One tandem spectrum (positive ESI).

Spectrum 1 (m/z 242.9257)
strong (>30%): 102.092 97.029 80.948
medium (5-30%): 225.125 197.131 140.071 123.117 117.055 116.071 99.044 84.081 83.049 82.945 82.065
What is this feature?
No confident match or formula. Elutes at 0.6 min.

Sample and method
Source given for the study: environmental samples
MS platform: Q Exactive
Study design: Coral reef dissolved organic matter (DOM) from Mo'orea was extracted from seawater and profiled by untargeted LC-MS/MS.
Material: seawater DOM (PPL extract)
Method: Q Exactive LC-MS/MS, PPL extract
Setting: coral reef, Mo'orea
Project: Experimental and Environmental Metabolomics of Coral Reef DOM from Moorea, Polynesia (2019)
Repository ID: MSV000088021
